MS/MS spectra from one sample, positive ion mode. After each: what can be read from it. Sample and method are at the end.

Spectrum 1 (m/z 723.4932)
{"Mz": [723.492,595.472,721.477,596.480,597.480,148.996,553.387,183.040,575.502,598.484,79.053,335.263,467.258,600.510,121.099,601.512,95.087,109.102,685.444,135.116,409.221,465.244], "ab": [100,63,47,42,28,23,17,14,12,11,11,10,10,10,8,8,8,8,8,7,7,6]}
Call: A weak lead: PA 36:2, C39H73O8P, [M+Na]+. Elutes at 750 s.

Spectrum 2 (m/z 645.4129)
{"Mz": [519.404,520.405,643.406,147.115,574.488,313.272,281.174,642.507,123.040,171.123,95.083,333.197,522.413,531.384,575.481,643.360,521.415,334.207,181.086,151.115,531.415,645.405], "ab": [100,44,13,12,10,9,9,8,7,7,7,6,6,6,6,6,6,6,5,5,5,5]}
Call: Ion formula probably C39H58NaO6+. Elutes at 750 s.
Peak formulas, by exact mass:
- m/z 645.405 precursor
- m/z 531.415 C35H56NaO2+
- m/z 531.384 C36H51O3+
- m/z 281.174 C16H25O4+
- m/z 181.086 C10H13O3+

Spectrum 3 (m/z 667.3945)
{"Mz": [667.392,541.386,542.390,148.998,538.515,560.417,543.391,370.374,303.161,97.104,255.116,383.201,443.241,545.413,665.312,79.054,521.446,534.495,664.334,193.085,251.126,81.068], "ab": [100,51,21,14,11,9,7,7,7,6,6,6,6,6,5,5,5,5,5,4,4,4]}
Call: By mass alone: 79.054 C6H7+. Elutes at 750 s.

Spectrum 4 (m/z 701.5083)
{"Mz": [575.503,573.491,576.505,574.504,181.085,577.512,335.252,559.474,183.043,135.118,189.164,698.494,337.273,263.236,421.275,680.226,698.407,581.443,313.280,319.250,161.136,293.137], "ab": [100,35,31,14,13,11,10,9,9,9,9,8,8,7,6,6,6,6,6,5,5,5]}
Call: Tentatively 1-palmitoyl-2-linoleoyl-glycero-3-phosphoethanol, CCCCCC=CCC=CCCCCCCCC(=O)OC(COC(=O)CCCCCCCCCCCCCCC)COP(=O)(O)OCC or a related isomer (C39H73O8P, [M+H]+). Likely class: Glycerophospholipids. This scan alone may not settle the call. Elutes at 752 s.
Candidates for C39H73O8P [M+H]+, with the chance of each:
- 1-palmitoyl-2-linoleoyl-glycero-3-phosphoethanol, CCCCCC=CCC=CCCCCCCCC(=O)OC(COC(=O)CCCCCCCCCCCCCCC)COP(=O)(O)OCC 16%
- CCCCCC=CCC=CCCCCCCCC(=O)OCC(COP(=O)(O)OCC)OC(=O)CCCCCCCCCCCCCCC 5%
- CCCCCCCC=CCCCCCCCC(=O)OCC(COP(=O)(O)OCC)OC(=O)CCCCCCCC=CCCCCCCC 4%
- CCCCCC=CCCCCCCCC(=O)OCC(COP(=O)(O)OCC)OC(=O)CCCCCCCC=CCCCCCCCCC 3%
- CCCCCCC=CCC=CCCCCCCCCCC(=O)OC(COC(=O)CCCCCCCCCCCC)COP(=O)(O)OCC 3%
- not listed 69%
Peak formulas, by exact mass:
- m/z 575.503 C37H67O4+
- m/z 337.273 C21H37O3+
- m/z 189.164 C14H21+
- m/z 183.043 C12H7O2+

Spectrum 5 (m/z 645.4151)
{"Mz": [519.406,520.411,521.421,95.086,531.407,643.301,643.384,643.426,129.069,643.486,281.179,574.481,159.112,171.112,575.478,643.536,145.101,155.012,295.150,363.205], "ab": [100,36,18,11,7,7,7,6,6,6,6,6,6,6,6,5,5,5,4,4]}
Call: By mass alone: 145.101 C11H13+, 129.069 C10H9+, 95.086 C7H11+. Elutes at 752 s.

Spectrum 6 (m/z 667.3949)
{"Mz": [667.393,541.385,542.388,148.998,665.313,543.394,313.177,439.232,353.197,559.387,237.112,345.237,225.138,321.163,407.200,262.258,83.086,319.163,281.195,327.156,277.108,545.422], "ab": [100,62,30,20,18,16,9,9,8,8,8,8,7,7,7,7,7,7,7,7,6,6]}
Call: Tentative formulas, best first: C38H55N2O8+, score 0.13. Elutes at 753 s.

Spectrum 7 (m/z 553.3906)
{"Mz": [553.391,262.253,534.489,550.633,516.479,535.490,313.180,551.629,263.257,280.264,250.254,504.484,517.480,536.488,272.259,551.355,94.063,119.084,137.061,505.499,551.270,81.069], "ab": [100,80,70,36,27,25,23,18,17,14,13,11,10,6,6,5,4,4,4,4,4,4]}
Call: Ion formula probably C30H58NaO5S+. This scan alone may not settle the call. Much of the strong signal is not assigned to this ion. Elutes at 753 s.

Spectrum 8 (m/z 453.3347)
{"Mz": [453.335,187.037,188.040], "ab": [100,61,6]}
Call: Ion formula probably C28H46NaO3+. Elutes at 753 s.
Candidates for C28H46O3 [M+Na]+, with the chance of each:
- Cc1c(O)cc2c(c1C=O)OC(C)(CCCC(C)CCCC(C)CCCC(C)C)CC2 11%
- Cc1cc(O)c(C=O)c2c1OC(C)(CCCC(C)CCCC(C)CCCC(C)C)CC2 10%
- CC(=O)c1c(O)ccc2c1OC(C)(CCCC(C)CCCC(C)CCCC(C)C)CC2 6%
- CC(=O)c1cc2c(cc1O)OC(C)(CCCC(C)CCCC(C)CCCC(C)C)CC2 4%
- not listed 69%
Peak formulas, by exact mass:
- m/z 453.335 precursor
- m/z 187.037 C9H8NaO3+

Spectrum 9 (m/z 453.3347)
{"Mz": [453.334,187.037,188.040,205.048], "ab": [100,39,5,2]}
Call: Ion formula probably C28H46NaO3+. Elutes at 754 s.
Candidates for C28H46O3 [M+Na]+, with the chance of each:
- Cc1c(O)cc2c(c1C=O)OC(C)(CCCC(C)CCCC(C)CCCC(C)C)CC2 11%
- Cc1cc(O)c(C=O)c2c1OC(C)(CCCC(C)CCCC(C)CCCC(C)C)CC2 10%
- CC(=O)c1c(O)ccc2c1OC(C)(CCCC(C)CCCC(C)CCCC(C)C)CC2 6%
- CC(=O)c1cc2c(cc1O)OC(C)(CCCC(C)CCCC(C)CCCC(C)C)CC2 4%
- not listed 69%
Peak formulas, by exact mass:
- m/z 453.334 precursor
- m/z 187.037 C9H8NaO3+

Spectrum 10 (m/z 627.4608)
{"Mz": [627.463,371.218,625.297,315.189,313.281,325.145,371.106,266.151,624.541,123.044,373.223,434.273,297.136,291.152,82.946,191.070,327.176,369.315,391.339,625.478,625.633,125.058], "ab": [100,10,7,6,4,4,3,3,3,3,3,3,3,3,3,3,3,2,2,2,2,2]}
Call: By mass alone: 123.044 C7H7O2+. Elutes at 754 s.

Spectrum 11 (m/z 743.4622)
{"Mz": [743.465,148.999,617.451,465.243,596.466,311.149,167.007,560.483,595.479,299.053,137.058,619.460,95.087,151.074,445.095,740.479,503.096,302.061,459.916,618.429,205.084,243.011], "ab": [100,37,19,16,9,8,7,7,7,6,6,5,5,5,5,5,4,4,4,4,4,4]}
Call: Ion formula probably C41H69NaO8P+. This ion alone may not settle the call. Elutes at 756 s.

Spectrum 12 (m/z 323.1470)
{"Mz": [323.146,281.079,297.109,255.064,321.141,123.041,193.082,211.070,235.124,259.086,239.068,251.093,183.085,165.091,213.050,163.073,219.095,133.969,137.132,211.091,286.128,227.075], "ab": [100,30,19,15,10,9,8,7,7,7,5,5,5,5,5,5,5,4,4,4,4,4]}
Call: Ion formula probably C15H24NaO6+. The call may need more than this one scan. Elutes at 757 s.

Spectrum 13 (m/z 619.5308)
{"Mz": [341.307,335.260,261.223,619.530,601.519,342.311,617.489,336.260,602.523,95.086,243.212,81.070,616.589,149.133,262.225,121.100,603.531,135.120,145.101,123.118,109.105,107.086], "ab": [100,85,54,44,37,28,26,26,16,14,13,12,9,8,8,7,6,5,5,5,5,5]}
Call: Ion formula probably C39H71O5+. This scan alone may not settle the call. Elutes at 758 s.

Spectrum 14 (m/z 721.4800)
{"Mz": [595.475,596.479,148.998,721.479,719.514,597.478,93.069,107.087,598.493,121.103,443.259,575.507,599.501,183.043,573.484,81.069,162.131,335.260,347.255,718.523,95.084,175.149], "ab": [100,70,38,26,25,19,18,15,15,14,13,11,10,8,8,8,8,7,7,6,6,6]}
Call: Ion formula probably C41H70O8P+. This scan alone may not settle the call. Elutes at 758 s.

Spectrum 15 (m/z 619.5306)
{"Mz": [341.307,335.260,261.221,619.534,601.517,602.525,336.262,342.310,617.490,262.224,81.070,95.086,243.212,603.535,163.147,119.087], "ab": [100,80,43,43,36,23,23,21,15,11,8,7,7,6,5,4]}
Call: Ion formula probably C39H71O5+. This scan alone may not settle the call. Elutes at 759 s.

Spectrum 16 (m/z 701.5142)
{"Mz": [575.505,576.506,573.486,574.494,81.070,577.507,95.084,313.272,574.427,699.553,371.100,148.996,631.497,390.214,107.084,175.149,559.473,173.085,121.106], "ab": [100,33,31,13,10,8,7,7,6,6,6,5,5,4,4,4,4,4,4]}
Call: C39H74O8P+; most likely C39H73O8P as [M+H]+. No structure assigned. Likely class: Glycerophospholipids. This scan alone may not settle the call. Elutes at 760 s.
Candidates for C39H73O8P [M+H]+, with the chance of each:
- 1-palmitoyl-2-linoleoyl-glycero-3-phosphoethanol, CCCCCC=CCC=CCCCCCCCC(=O)OC(COC(=O)CCCCCCCCCCCCCCC)COP(=O)(O)OCC 26%
- CCCCCC=CCC=CCCCCCCCC(=O)OCC(COP(=O)(O)OCC)OC(=O)CCCCCCCCCCCCCCC 7%
- CCCC=CCCCCCCCC(=O)OCC(COP(=O)(O)OCC)OC(=O)CCCCCCCCCC=CCCCCCCCCC 4%
- CCCCCC=CCCCCCCCC(=O)OCC(COP(=O)(O)OCC)OC(=O)CCCCCCCC=CCCCCCCCCC 4%
- CCCCCCCC=CCCCCCCCC(=O)OCC(COP(=O)(O)OCC)OC(=O)CCCCCCCC=CCCCCCCC 4%
- not listed 55%
Peak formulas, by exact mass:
- m/z 575.505 C37H67O4+
- m/z 574.494 C37H66O4+•
- m/z 573.486 C37H65O4+
- m/z 559.473 C36H63O4+
- m/z 81.070 C6H9+

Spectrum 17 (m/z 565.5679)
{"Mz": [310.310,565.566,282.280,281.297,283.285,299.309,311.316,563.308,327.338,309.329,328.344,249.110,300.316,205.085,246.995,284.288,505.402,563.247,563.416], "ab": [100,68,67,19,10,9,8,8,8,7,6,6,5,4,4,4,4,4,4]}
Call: C36H73N2O2+; most likely C36H72N2O2 as [M+H]+. No structure assigned. This scan alone may not settle the call. Elutes at 760 s.
Candidates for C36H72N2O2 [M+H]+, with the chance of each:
- N-[2-(hexadecanoylamino)ethyl]octadecanamide, CCCCCCCCCCCCCCCCCC(=O)NCCNC(=O)CCCCCCCCCCCCCCC 27%
- N-[4-(hexadecanoylamino)butyl]hexadecanamide, CCCCCCCCCCCCCCCC(=O)NCCCCNC(=O)CCCCCCCCCCCCCCC 14%
- not listed 59%
Peak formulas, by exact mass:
- m/z 565.566 precursor
- m/z 327.338 C20H43N2O+
- m/z 310.310 C20H40NO+

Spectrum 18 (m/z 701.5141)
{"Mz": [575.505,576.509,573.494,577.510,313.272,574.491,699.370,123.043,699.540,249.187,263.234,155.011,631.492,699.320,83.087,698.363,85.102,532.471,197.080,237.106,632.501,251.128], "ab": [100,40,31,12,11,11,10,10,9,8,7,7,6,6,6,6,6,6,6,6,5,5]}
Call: C39H74O8P+; most likely C39H73O8P as [M+H]+. No structure assigned. Likely class: Glycerophospholipids. This scan alone may not settle the call. Elutes at 761 s.
Candidates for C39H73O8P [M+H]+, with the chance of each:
- 1-palmitoyl-2-linoleoyl-glycero-3-phosphoethanol, CCCCCC=CCC=CCCCCCCCC(=O)OC(COC(=O)CCCCCCCCCCCCCCC)COP(=O)(O)OCC 26%
- CCCCCC=CCC=CCCCCCCCC(=O)OCC(COP(=O)(O)OCC)OC(=O)CCCCCCCCCCCCCCC 7%
- CCCC=CCCCCCCCC(=O)OCC(COP(=O)(O)OCC)OC(=O)CCCCCCCCCC=CCCCCCCCCC 4%
- CCCCCC=CCCCCCCCC(=O)OCC(COP(=O)(O)OCC)OC(=O)CCCCCCCC=CCCCCCCCCC 4%
- CCCCCCCC=CCCCCCCCC(=O)OCC(COP(=O)(O)OCC)OC(=O)CCCCCCCC=CCCCCCCC 4%
- not listed 55%
Peak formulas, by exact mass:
- m/z 575.505 C37H67O4+
- m/z 313.272 C19H37O3+
- m/z 251.128 C14H19O4+
- m/z 197.080 C10H13O4+
- m/z 155.011 C3H8O5P+
- m/z 85.102 C6H13+

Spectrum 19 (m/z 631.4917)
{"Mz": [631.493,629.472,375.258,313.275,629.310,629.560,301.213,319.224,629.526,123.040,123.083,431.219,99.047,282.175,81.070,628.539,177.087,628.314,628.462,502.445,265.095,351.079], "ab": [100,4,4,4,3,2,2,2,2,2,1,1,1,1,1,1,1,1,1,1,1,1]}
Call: Ion formula probably C39H67O6+. This scan alone may not settle the call. Elutes at 762 s.

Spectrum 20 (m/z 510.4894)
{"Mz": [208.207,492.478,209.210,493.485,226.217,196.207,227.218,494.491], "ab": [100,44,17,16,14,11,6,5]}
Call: Ion formula C32H64NO3+; adduct and structure open. This scan alone may not settle the call. Elutes at 762 s.

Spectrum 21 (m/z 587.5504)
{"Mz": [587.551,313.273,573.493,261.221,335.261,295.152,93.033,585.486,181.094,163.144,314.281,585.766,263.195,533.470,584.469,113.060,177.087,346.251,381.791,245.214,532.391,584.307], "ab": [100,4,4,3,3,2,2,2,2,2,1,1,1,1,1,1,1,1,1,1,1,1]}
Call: Ion formula probably C36H72N2NaO2+. This ion alone may not settle the call. Elutes at 762 s.

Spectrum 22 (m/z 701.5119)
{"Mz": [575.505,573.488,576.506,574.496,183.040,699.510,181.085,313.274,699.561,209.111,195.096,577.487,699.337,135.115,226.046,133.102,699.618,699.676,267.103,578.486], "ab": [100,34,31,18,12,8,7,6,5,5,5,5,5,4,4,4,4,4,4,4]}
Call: Tentatively 1-palmitoyl-2-linoleoyl-glycero-3-phosphoethanol, CCCCCC=CCC=CCCCCCCCC(=O)OC(COC(=O)CCCCCCCCCCCCCCC)COP(=O)(O)OCC or a related isomer (C39H73O8P, [M+H]+). Likely class: Glycerophospholipids. This scan alone may not settle the call. Elutes at 765 s.
Candidates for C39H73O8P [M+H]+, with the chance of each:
- 1-palmitoyl-2-linoleoyl-glycero-3-phosphoethanol, CCCCCC=CCC=CCCCCCCCC(=O)OC(COC(=O)CCCCCCCCCCCCCCC)COP(=O)(O)OCC 17%
- CCCCCC=CCC=CCCCCCCCC(=O)OCC(COP(=O)(O)OCC)OC(=O)CCCCCCCCCCCCCCC 6%
- CCCCCC=CCC=CCCCCCCCCCCCC(=O)OC(COC(=O)CCCCCCCCCCC)COP(=O)(O)OCC 3%
- CCCCCCCC=CCCCCCCCC(=O)OCC(COP(=O)(O)OCC)OC(=O)CCCCCCCC=CCCCCCCC 3%
- CCCCC=CCC=CCCCCCCCC(=O)OC(COC(=O)CCCCCCCCCCCCCCCC)COP(=O)(O)OCC 3%
- not listed 68%
Peak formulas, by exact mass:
- m/z 575.505 C37H67O4+
- m/z 574.496 C37H66O4+•
- m/z 573.488 C37H65O4+
- m/z 313.274 C19H37O3+
- m/z 181.085 C10H13O3+
- m/z 133.102 C10H13+

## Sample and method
Organism or sample type: Citrus sinensis
Instrument: maXis 4G
Preparation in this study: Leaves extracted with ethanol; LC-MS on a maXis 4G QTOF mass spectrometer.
This injection: material: leaf; extract: ethanol; method: maXis 4G LC-MS
Project: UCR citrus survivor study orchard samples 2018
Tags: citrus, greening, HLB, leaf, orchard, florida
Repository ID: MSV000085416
